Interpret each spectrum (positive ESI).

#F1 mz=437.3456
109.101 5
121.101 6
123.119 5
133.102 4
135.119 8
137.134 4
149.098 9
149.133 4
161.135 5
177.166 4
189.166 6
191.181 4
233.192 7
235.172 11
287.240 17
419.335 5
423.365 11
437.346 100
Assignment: C30H45O2+; most likely C30H44O2 as [M+H]+. No structure assigned. A better scan would help confirm this. Retention time: 8.9 min.
Candidates for C30H44O2 [M+H]+, with the chance of each: CC1CCC2(C)CCC3(C)C(=CC(=O)C4C5(C)C=CC(=O)C(C)(C)C5CCC43C)C2C1C (in silico): 10% | CC1(C)CCC2(C)CCC3(C)C(=CC(=O)C4C5(C)C=CC(=O)C(C)(C)C5CCC43C)C2C1 (in silico): 9% | not listed: 81%
Annotated peaks: 109.101 = C8H13+ | 121.101 = C9H13+ | 123.119 = C9H15+ | 133.102 = C10H13+ | 135.119 = C10H15+ | 137.134 = C10H17+ | 149.098 = C10H13O+ | 149.133 = C11H17+ | 177.166 = C13H21+ | 189.166 = C14H21+ | 191.181 = C14H23+ | 233.192 = C16H25O+ | 235.172 = C15H23O2+ | 287.240 = C20H31O+ | 419.335 = C30H43O+ (loss of H2O) | 437.346 = precursor

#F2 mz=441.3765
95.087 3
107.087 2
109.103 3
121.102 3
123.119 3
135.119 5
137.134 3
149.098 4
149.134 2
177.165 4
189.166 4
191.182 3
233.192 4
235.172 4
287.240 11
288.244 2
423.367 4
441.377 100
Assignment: Ion formula C30H49O2+; adduct and structure open. A better scan would help confirm this. Retention time: 9.0 min.
Annotated peaks: 95.087 = C7H11+ | 107.087 = C8H11+ | 109.103 = C8H13+ | 121.102 = C9H13+ | 123.119 = C9H15+ | 135.119 = C10H15+ | 137.134 = C10H17+ | 149.098 = C10H13O+ | 149.134 = C11H17+ | 177.165 = C13H21+ | 189.166 = C14H21+ | 191.182 = C14H23+ | 233.192 = C16H25O+ | 235.172 = C15H23O2+ | 287.240 = C20H31O+ | 423.367 = C30H47O+ (loss of H2O) | 441.377 = precursor

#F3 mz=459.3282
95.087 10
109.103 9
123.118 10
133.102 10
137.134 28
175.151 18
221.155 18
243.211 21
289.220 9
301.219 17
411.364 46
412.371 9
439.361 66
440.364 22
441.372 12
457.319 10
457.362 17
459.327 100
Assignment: Ion formula C30H44NaO2+; adduct and structure open. Another ion of the same compound would help confirm this. Retention time: 9.0 min.

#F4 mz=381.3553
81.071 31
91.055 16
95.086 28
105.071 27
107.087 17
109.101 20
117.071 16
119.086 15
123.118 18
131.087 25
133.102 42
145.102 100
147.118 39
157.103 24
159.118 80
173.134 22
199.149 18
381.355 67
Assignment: C28H45+; most likely C28H48O2 as [M+H-2H2O]+. No structure assigned. Retention time: 9.0 min.
Annotated peaks: 81.071 = C6H9+ | 91.055 = C7H7+ | 95.086 = C7H11+ | 105.071 = C8H9+ | 107.087 = C8H11+ | 109.101 = C8H13+ | 117.071 = C9H9+ | 119.086 = C9H11+ | 123.118 = C9H15+ | 131.087 = C10H11+ | 133.102 = C10H13+ | 145.102 = C11H13+ | 147.118 = C11H15+ | 157.103 = C12H13+ | 159.118 = C12H15+ | 173.134 = C13H17+ | 199.149 = C15H19+ | 381.355 = precursor

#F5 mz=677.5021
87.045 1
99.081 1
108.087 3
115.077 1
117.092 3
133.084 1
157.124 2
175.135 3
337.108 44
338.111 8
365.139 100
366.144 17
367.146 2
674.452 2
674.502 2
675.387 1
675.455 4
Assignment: Ion formula probably C37H70N2NaO7+. A better scan would help confirm this. Retention time: 9.1 min.

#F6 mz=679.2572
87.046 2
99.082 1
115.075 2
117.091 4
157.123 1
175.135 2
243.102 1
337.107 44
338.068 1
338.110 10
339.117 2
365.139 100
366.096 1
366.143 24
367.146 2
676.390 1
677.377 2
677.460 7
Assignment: Formula candidates: C40H39O10+, score 0.14. Retention time: 9.1 min.

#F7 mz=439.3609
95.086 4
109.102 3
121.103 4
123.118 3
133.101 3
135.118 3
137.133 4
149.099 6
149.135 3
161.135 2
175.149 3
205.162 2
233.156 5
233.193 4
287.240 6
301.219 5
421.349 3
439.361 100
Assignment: C30H47O2+; most likely C30H46O2 as [M+H]+. No structure assigned. Class: Prenol lipids. A better scan would help confirm this. Retention time: 9.1 min.
Candidates for C30H46O2 [M+H]+, with the chance of each: CC1(CO)CCC2(C)CCC3(C)C(=CC(=O)C4C5(C)CC=CC(C)(C)C5CCC43C)C2C1: 6% | CC1CCC2(C)CCC3(C)C(=CC(=O)C4C5(C)CCC(=O)C(C)(C)C5CCC43C)C2C1C: 5% | Olean-12-ene-3,11-dione, CC1(C)CCC2(C)CCC3(C)C(=CC(=O)C4C5(C)CCC(=O)C(C)(C)C5CCC43C)C2C1: 5% | not listed: 84%
Annotated peaks: 95.086 = C7H11+ | 109.102 = C8H13+ | 121.103 = C9H13+ | 123.118 = C9H15+ | 133.101 = C10H13+ | 135.118 = C10H15+ | 137.133 = C10H17+ | 149.099 = C10H13O+ | 149.135 = C11H17+ | 161.135 = C12H17+ | 175.149 = C13H19+ | 205.162 = C14H21O+ | 233.156 = C15H21O2+ | 233.193 = C16H25O+ | 287.240 = C20H31O+ | 301.219 = C20H29O2+ | 421.349 = C30H45O+ (loss of H2O) | 439.361 = precursor

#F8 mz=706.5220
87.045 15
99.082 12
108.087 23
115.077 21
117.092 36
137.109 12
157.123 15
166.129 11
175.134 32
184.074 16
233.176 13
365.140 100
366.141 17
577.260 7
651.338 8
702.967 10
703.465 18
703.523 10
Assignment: Fragments with one fitting formula: 137.109 C8H13N2+, 87.045 C4H7O2+. Retention time: 9.2 min.

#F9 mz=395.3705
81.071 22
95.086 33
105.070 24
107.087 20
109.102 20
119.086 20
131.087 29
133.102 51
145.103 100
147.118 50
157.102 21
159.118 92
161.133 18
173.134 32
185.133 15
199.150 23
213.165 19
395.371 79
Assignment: Ion formula probably C29H47+. Retention time: 9.2 min.
Candidates, with the chance of each: Ikshusterol, CCC(CCC(C)C1CCC2C3C(O)C=C4CC(O)CCC4(C)C3CCC12C)C(C)C as [M+H-2H2O]+: 19% | Stigmast-4-ene-3,6-diol, CCC(CCC(C)C1CCC2C3CC(O)C4=CC(O)CCC4(C)C3CCC12C)C(C)C as [M+H-2H2O]+: 4% | CCC(CCC(C)C1CCC2C3C=CC4=CC=CCC4(C)C3CCC12C)C(C)C as [M+H]+: 4% | not listed: 73%
Annotated peaks: 81.071 = C6H9+ | 95.086 = C7H11+ | 105.070 = C8H9+ | 107.087 = C8H11+ | 109.102 = C8H13+ | 119.086 = C9H11+ | 131.087 = C10H11+ | 133.102 = C10H13+ | 145.103 = C11H13+ | 147.118 = C11H15+ | 157.102 = C12H13+ | 159.118 = C12H15+ | 161.133 = C12H17+ | 173.134 = C13H17+ | 185.133 = C14H17+ | 199.150 = C15H19+ | 213.165 = C16H21+ | 395.371 = precursor

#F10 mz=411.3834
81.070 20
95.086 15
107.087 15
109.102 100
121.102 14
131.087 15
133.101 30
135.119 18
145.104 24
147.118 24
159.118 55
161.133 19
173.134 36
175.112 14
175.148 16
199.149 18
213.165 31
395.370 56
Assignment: C26H51O3+; most likely C26H50O3 as [M+H]+. No structure assigned. A better scan would help confirm this. Retention time: 9.3 min.
Annotated peaks: 81.070 = C6H9+ | 95.086 = C7H11+ | 107.087 = C8H11+ | 109.102 = C8H13+ | 121.102 = C9H13+ | 131.087 = C10H11+ | 133.101 = C10H13+ | 135.119 = C10H15+ | 147.118 = C11H15+ | 159.118 = C12H15+ | 161.133 = C12H17+ | 173.134 = C13H17+ | 175.148 = C13H19+

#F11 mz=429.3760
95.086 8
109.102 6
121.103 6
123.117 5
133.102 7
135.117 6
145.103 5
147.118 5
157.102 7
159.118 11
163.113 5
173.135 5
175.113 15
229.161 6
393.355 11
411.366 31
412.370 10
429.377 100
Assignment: [M+H]+ of C29H48O2; a weak lead is CCC(CCC(C)C1CCC2C3C(=O)C=C4CC(O)CCC4(C)C3CCC12C)C(C)C or something close to it. Retention time: 9.4 min.
Candidates for C29H48O2 [M+H]+, with the chance of each: CCC(CCC(C)C1CCC2C3C(=O)C=C4CC(O)CCC4(C)C3CCC12C)C(C)C: 35% | CCC(CCC(C)C1CCC2C3C(C=O)=C4CC(O)CCC4(C)C3CCC12C)C(C)C: 7% | Stigmastane-3,6-dione, CCC(CCC(C)C1CCC2C3CC(=O)C4CC(=O)CCC4(C)C3CCC12C)C(C)C: 5% | not listed: 53%
Annotated peaks: 95.086 = C7H11+ | 109.102 = C8H13+ | 121.103 = C9H13+ | 123.117 = C9H15+ | 133.102 = C10H13+ | 135.117 = C10H15+ | 145.103 = C11H13+ | 147.118 = C11H15+ | 157.102 = C12H13+ | 159.118 = C12H15+ | 163.113 = C11H15O+ | 173.135 = C13H17+ | 175.113 = C12H15O+ | 229.161 = C16H21O+ | 393.355 = C29H45+ (loss of 2 H2O) | 411.366 = C29H47O+ (loss of H2O) | 429.377 = precursor

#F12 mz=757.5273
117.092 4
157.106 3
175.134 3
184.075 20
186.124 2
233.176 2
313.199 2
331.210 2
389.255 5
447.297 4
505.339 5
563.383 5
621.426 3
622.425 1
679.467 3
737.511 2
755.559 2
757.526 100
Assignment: Ion formula probably C42H75N2NaO6P+. Another ion of the same compound would help confirm this. Retention time: 9.4 min.
Annotated peaks: 117.092 = C6H13O2+ | 175.134 = C9H19O3+ | 757.526 = precursor

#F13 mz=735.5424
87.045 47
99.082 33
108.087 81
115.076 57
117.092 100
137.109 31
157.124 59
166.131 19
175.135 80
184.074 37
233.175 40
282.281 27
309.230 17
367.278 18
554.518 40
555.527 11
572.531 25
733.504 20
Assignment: Ion formula probably C42H76N2O6P+. A better scan would help confirm this. Retention time: 9.5 min.
Annotated peaks: 87.045 = C4H7O2+ | 99.082 = C6H11O+ | 115.076 = C6H11O2+ | 117.092 = C6H13O2+ | 157.124 = C9H17O2+ | 184.074 = C5H15NO4P+ | 282.281 = C18H36NO+

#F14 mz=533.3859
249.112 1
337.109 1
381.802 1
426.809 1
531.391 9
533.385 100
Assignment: Ion formula probably C30H54NaO6+. Another ion of the same compound would help confirm this. Retention time: 9.5 min.

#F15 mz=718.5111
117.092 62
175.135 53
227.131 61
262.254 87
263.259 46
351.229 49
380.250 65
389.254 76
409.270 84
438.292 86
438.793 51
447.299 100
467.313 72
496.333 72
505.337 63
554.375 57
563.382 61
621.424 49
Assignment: Formula candidates: C38H72NO11+, score 0.22. Retention time: 9.5 min.

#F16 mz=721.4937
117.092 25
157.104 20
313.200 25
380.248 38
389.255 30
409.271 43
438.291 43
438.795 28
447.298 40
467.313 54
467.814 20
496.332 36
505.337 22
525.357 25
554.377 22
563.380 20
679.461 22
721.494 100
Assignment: Ion formula probably C39H70NaO10+. Another ion of the same compound would help confirm this. Retention time: 9.5 min.
Annotated peaks: 117.092 = C6H13O2+ | 157.104 = C12H13+ | 721.494 = precursor

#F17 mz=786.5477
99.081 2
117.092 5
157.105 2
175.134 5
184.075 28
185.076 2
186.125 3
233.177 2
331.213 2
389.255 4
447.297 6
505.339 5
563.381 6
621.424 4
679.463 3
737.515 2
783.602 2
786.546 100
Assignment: Ion formula probably C44H78NNaO7P+. Another ion of the same compound would help confirm this. Retention time: 9.6 min.
Annotated peaks: 99.081 = C6H11O+ | 117.092 = C6H13O2+ | 175.134 = C9H19O3+ | 186.125 = C11H17NNa+ | 233.177 = C12H25O4+ | 621.424 = C34H63NaO6P+ | 786.546 = precursor

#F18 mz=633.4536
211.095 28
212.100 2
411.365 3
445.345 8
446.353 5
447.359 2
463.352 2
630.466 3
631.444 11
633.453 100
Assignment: C39H62NaO5+; most likely C39H62O5 as [M+Na]+. No structure assigned. Another ion of the same compound would help confirm this. Retention time: 9.7 min.
Annotated peaks: 463.352 = C30H48NaO2+ | 633.453 = precursor

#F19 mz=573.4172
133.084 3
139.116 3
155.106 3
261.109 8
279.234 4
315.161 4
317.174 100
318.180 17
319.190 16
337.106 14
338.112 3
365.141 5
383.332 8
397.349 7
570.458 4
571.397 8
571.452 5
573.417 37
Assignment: C33H58NaO6+; most likely C33H58O6 as [M+Na]+. No structure assigned. Retention time: 9.7 min.
Annotated peaks: 261.109 = C13H18NaO4+ | 317.174 = C17H26NaO4+ | 573.417 = precursor

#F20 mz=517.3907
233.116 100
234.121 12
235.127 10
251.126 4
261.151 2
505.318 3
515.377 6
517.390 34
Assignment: C30H54NaO5+; most likely C30H54O5 as [M+Na]+. No structure assigned. Retention time: 9.7 min.

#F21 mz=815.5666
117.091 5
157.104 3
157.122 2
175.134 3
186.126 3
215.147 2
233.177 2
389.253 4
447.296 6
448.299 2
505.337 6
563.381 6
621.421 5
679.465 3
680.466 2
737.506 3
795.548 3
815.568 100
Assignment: Ion formula probably C46H81NaO8P+. Another ion of the same compound would help confirm this. Retention time: 9.8 min.
Annotated peaks: 117.091 = C6H13O2+ | 157.122 = C9H17O2+ | 175.134 = C9H19O3+ | 233.177 = C12H25O4+ | 563.381 = C31H57NaO5P+ | 815.568 = precursor

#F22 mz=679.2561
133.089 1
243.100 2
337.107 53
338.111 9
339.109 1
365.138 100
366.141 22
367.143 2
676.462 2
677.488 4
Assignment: Formula candidates: C40H39O10+, score 0.16. Retention time: 9.9 min.

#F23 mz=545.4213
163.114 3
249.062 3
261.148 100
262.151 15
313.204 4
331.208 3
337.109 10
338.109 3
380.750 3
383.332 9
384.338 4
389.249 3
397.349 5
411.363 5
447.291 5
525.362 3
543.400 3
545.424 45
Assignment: C32H58NaO5+; most likely C32H58O5 as [M+Na]+. No structure assigned. Retention time: 9.9 min.
Candidates for C32H58O5 [M+Na]+, with the chance of each: CCCCCCCCCCCCCCCCCC(=O)OC1CCC(C)C23OC(C)C(CC(O)C12C)C3O (in silico): 4% | CCCCCCCCCCCCCCCCCC(=O)OC1CCC(O)C2CC(=O)OC(C)CCCCC12 (in silico): 3% | CCCCCCCCCCCCCCCCCOC1OC2OC3(C)CCC4C(C)CCC(C1C)C24OO3 (in silico): 3% | not listed: 90%
Annotated peaks: 383.332 = C25H44NaO+ | 397.349 = C26H46NaO+ | 545.424 = precursor

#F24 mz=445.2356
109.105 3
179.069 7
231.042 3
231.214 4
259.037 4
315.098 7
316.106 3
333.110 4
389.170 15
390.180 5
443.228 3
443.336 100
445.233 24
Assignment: Ion formula probably C20H39NaO7P+. Some main peaks are unassigned, so the spectrum may be mixed. Retention time: 9.9 min.

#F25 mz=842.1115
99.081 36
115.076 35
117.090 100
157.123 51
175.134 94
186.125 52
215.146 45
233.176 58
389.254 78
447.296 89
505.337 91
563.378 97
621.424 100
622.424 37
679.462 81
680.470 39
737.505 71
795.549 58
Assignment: No confident match or formula. Retention time: 10.1 min.

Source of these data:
Organism: Homo sapiens
Mass spectrometer: maXis
Preparation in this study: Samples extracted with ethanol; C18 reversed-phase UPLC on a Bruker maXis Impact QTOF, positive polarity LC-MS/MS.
Method: C18 RP-UPLC maXis Impact positive mode
Material: oral cavity swab
Clinical group: healthy late preterm infant
Keywords: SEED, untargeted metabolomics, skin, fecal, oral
